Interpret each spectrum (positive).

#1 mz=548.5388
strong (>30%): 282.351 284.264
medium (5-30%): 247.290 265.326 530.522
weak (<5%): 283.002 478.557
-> Composition C36H70NO2+; not identified further. A better scan would help confirm this. Some main peaks are unassigned, so the spectrum may be mixed. RT = 1470 s

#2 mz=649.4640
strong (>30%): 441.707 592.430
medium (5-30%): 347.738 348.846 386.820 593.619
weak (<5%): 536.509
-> Composition C42H64O3P+; not identified further. The selected precursor is its M+2 isotope peak. RT = 1471 s

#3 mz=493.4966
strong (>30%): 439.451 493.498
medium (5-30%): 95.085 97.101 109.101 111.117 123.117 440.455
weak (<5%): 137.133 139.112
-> Best ion formula, uncertain: C33H65O2+. A better scan would help confirm this. RT = 1473 s.
Annotated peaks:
95.085 C7H11+
97.101 C7H13+
109.101 C8H13+
111.117 C8H15+
123.117 C9H15+
137.133 C10H17+
139.112 C9H15O+
439.451 C29H59O2+
493.498 precursor

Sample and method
Organism: Homo sapiens
Study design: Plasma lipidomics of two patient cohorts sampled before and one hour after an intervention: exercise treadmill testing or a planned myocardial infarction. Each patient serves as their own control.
Sample metadata: material: plasma; method: LC-MS positive mode, Orbitrap Velos, CSH column; extract: modified Folch chloroform/methanol
Project: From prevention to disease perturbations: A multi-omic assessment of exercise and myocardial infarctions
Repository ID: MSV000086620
